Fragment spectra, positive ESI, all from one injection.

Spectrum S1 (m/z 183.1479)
92.052	3
97.968	14
105.934	3
110.102	2
113.964	3
115.979	3
121.007	7
137.058	4
141.954	16
146.056	6
148.061	4
151.884	6
155.049	3
155.940	5
156.136	96	C9H18NO+ (HCN lost)
157.137	5
159.973	4
160.059	6
173.077	6
183.147	100	C10H19N2O+ (precursor)
Interpretation: Likely formula C10H18N2O ([M+H]+, ion C10H19N2O+). A better scan would help confirm this. Estimated probability 0.92. Retention time: 3.5 min.

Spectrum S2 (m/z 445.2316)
122.035	1
137.059	21	C8H9O2+
138.062	1
179.067	4
180.073	1
249.159	1	C14H21N2O2+
250.142	28	C14H20NO3+
251.147	3
267.169	30	C14H23N2O3+
268.173	4
445.232	100	C24H33N2O6+ (precursor)
Interpretation: Tentatively JBIR-94, COc1cc(CCC(=O)NCCCCNC(=O)CCc2ccc(O)c(OC)c2)ccc1O (C24H32N2O6, [M+H]+). Class: Phenols. Estimated probability 0.67. Retention time: 3.5 min.
Possible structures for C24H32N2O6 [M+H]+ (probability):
  0.67 JBIR-94, COc1cc(CCC(=O)NCCCCNC(=O)CCc2ccc(O)c(OC)c2)ccc1O
  0.33 something else

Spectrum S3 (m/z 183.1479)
83.085	3
85.065	7	C5H9O+ (C5H10N2 lost)
105.072	4
109.055	4
125.109	4
135.113	2
136.991	4
140.956	4
147.041	5
151.055	4
155.085	3
156.074	3
156.137	100	C9H18NO+ (HCN lost)
157.137	12
159.969	9
161.965	5
164.068	3
177.982	8
181.004	5
183.147	89	C10H19N2O+ (precursor)
Interpretation: Likely formula C10H18N2O ([M+H]+, ion C10H19N2O+). A better scan would help confirm this. Estimated probability 0.91. Retention time: 3.5 min.

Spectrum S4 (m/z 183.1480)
85.065	5	C5H9O+ (C5H10N2 lost)
97.953	4
97.993	4
100.076	6	C5H10NO+ (C5H9N lost)
113.965	7
116.031	5
137.097	4
141.957	22
147.083	6
153.083	2
155.105	3
156.064	5
156.138	100	C9H18NO+ (HCN lost)
156.192	2
157.138	14
159.969	30
160.061	6
162.062	5
177.972	12
180.057	5
181.072	7
183.147	93	C10H19N2O+ (precursor)
Interpretation: Likely formula C10H18N2O ([M+H]+, ion C10H19N2O+). A better scan would help confirm this. Estimated probability 0.86. Retention time: 3.6 min.

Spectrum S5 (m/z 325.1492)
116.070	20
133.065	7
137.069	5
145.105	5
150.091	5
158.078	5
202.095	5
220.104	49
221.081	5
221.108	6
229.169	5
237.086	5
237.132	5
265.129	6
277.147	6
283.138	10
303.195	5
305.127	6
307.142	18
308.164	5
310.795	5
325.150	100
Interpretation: Mass differences fit C2H2O to 283.138, CH4S to 277.147, C2H4O2 to 265.129. Fragments with one fitting formula: 116.070 C5H10NO2+. No formula scored well. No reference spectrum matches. Retention time: 3.6 min.

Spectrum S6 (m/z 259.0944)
86.094	3
95.049	7	C6H7O+
107.049	23	C7H7O+
111.044	4	C6H7O2+
121.060	4
131.085	4
133.066	4
135.116	3
139.039	100	C7H7O3+
140.036	4
143.086	4	C11H11+
153.054	8	C8H9O3+
158.109	4
173.147	4
176.035	4
177.056	5
197.084	5
211.052	3
225.112	5
233.109	3
234.171	4
259.094	68	C15H15O4+ (precursor)
Interpretation: Likely formula C15H14O4 ([M+H]+, ion C15H15O4+). Estimated probability 0.86. Retention time: 3.6 min.
Possible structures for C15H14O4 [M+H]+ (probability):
  0.13 Apigeniflavan, Oc1ccc(C2CCc3c(O)cc(O)cc3O2)cc1
  0.11 5'-Hydroxyequol, Oc1ccc(C2COc3cc(O)cc(O)c3C2)cc1
  0.76 something else

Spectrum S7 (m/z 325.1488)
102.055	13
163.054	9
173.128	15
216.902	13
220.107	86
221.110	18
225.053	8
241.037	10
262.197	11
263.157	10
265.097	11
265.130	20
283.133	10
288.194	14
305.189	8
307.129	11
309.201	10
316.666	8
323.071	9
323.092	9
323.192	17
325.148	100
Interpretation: Mass differences fit C2H4O2 to 265.130. Fragments with one fitting formula: 102.055 C4H8NO2+. No formula scored well. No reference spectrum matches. Retention time: 3.6 min.

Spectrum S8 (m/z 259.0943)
128.144	9
137.063	9
139.038	100	C7H7O3+
141.034	8
153.056	17
165.054	11	C9H9O3+ (C6H6O lost)
167.020	6
189.043	7
206.123	9
207.107	7
209.038	6
210.990	6
212.082	14
214.150	7
215.215	7
216.145	7
218.037	6
226.104	9
241.140	7
248.060	8
248.081	6
259.096	83	C15H15O4+ (precursor)
Interpretation: Best ion formula, uncertain: C15H15O4+. A better scan would help confirm this. Estimated probability 0.75. Retention time: 3.6 min.

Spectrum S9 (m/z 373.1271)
120.083	9
122.036	13
137.059	100	C8H9O2+
173.132	11	C13H17+
184.070	7
191.077	10
191.143	11
209.154	12
219.063	30	C12H11O4+
220.064	14
236.145	7
253.080	12
254.084	10
285.111	10	C17H17O4+ (C3H4O3 lost)
286.110	7
295.097	10	C18H15O4+ (C2H6O3 lost)
327.118	31	C19H19O5+ (CH2O2 lost)
328.123	11
337.110	11
355.118	34	C20H19O6+ (H2O lost)
356.141	7
373.129	30
Interpretation: Likely formula C20H20O7 ([M+H]+, ion C20H21O7+). A better scan would help confirm this. Estimated probability 0.76. Retention time: 3.6 min.
Possible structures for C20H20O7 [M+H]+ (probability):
  0.09 COc1cc(C2OC(=O)C3C(c4ccc(O)c(OC)c4)OCC23)ccc1O
  0.04 COc1cc(O)cc(C2OC(=O)C3C(c4cc(O)cc(OC)c4)OCC23)c1
  0.87 something else

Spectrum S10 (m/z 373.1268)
81.072	13
137.058	100	C8H9O2+
163.952	10
166.088	11
191.070	18	C11H11O3+
191.147	19
209.152	22
210.152	10
219.064	46	C12H11O4+
253.084	24	C16H13O3+
267.101	12	C17H15O3+
285.112	14	C17H17O4+ (C3H4O3 lost)
286.110	12
313.106	11	C18H17O5+ (C2H4O2 lost)
322.089	10
327.118	32
328.117	16
336.130	10
355.118	46	C20H19O6+ (H2O lost)
356.119	33
360.653	13
373.125	76	C20H21O7+ (precursor)
Interpretation: Best ion formula, uncertain: C20H21O7+. Estimated probability 0.83. Retention time: 3.6 min.
Possible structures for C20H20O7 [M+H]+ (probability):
  0.12 COc1cc(C2OC(=O)C3C(c4ccc(O)c(OC)c4)OCC23)ccc1O
  0.10 COc1cc(O)cc(C2OC(=O)C3C(c4cc(O)cc(OC)c4)OCC23)c1
  0.05 COc1cc(CC2C(=O)OCC2c2cc(OC)c3c(c2)OCO3)ccc1O
  0.73 something else

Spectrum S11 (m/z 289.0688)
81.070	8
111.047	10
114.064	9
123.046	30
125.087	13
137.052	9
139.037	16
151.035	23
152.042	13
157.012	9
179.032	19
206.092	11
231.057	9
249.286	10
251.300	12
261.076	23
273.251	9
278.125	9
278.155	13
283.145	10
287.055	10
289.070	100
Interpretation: Best ion formula, uncertain: C15H13O6+. Retention time: 3.7 min.

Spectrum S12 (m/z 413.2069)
81.068	10
145.026	14
145.046	9
147.042	8
177.054	100	C10H9O3+
220.131	7	C13H18NO2+
237.158	45	C13H21N2O2+
241.126	8
265.152	7	C14H21N2O3+
267.170	21	C14H23N2O3+
281.120	9
291.131	7	C15H19N2O4+
305.142	10
315.047	9
331.077	8
393.190	13
395.170	7
399.168	7
405.857	7
411.169	10
411.225	14
413.209	61	C23H29N2O5+ (precursor)
Interpretation: Likely formula C23H28N2O5 ([M+H]+, ion C23H29N2O5+). A better scan would help confirm this. Estimated probability 0.87. Retention time: 3.7 min.
Possible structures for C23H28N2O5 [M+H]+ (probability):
  0.12 COc1cc(C=CC(=O)NCCCCNC(=O)CCc2ccc(O)cc2)ccc1O (in silico)
  0.88 something else

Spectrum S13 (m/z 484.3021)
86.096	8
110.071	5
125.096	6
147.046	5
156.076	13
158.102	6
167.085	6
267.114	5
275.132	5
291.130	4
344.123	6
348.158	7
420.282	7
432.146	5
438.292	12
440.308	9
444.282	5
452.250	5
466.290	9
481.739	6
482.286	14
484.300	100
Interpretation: Mass differences fit H2O to 466.290. Fragments with one fitting formula: 86.096 C5H12N+. Often a marker: 86.096 (leucine or isoleucine immonium); isomers are possible. No formula scored well. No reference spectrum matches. Retention time: 3.7 min.

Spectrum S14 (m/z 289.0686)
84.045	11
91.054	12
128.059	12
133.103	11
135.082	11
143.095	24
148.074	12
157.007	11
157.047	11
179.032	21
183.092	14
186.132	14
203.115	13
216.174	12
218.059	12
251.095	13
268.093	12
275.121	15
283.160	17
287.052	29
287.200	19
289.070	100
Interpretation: Composition C15H13O6+; not identified further. A better scan would help confirm this. Much of the strong signal is not assigned to this ion. Retention time: 3.7 min.

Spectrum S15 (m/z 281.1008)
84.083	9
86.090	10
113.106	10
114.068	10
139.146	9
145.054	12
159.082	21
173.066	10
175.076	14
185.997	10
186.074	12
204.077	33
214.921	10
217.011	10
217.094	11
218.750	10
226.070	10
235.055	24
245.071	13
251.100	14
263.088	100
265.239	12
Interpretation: Mass differences fit H2O to 263.088. Fragments with one fitting formula: 113.106 C6H13N2+. No formula scored well. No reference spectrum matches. Retention time: 3.8 min.

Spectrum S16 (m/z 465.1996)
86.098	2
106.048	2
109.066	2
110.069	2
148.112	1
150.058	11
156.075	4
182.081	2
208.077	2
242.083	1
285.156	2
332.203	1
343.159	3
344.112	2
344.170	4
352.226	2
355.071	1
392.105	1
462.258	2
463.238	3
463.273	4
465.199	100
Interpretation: Composition C24H30N2NaO6+; not identified further. Another ion of the same compound would help confirm this. Retention time: 3.8 min.

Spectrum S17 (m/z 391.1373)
116.070	11
132.091	13
136.059	27
137.058	20	C8H9O2+
159.093	16
173.061	11
181.067	18
183.116	11	C14H15+
225.090	12	C15H13O2+
253.086	15	C16H13O3+
256.074	13
271.092	20
282.070	11
282.088	15
298.072	13
311.089	29	C18H15O5+ (C2H8O3 lost)
313.105	64	C18H17O5+ (C2H6O3 lost)
314.114	20
321.672	28
353.098	77
355.116	100	C20H19O6+ (2 H2O lost)
373.135	25
Interpretation: Best ion formula, uncertain: C20H23O8+. Estimated probability 0.69. Retention time: 3.8 min.

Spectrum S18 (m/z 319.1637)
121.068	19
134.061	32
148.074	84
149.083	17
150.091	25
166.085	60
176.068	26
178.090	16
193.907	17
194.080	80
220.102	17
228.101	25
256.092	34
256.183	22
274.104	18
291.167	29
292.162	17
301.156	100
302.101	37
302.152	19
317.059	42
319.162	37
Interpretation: Likely formula C17H22N2O4 ([M+H]+, ion C17H23N2O4+). Retention time: 3.8 min.

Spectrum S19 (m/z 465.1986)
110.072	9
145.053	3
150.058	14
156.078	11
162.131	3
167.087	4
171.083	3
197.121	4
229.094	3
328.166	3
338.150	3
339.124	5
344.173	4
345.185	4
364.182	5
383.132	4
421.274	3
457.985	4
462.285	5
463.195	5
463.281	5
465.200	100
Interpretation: Composition C24H30N2NaO6+; not identified further. Another ion of the same compound would help confirm this. Retention time: 3.8 min.

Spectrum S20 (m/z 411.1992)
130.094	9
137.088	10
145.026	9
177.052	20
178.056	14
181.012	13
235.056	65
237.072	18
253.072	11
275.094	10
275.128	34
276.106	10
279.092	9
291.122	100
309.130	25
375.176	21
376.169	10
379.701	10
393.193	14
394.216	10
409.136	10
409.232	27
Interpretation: Best ion formula, uncertain: C21H31O8+. A better scan would help confirm this. Retention time: 3.8 min.

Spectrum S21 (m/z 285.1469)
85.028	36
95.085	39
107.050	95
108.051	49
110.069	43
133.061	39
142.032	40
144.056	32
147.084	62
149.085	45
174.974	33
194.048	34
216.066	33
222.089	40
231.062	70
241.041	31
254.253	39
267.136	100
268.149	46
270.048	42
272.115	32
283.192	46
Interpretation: Best ion formula, uncertain: C18H21O3+. Much of the strong signal is not assigned to this ion. Retention time: 3.9 min.

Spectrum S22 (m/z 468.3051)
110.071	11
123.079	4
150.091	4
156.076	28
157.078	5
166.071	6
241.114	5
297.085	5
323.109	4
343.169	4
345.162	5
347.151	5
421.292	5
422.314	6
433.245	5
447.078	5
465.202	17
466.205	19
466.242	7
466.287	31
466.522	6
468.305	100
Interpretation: Best ion formula, uncertain: C24H42N3O6+. A better scan would help confirm this. Retention time: 3.9 min.

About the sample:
Sample origin: Mus musculus
Mass spectrometer: maXis
Preparation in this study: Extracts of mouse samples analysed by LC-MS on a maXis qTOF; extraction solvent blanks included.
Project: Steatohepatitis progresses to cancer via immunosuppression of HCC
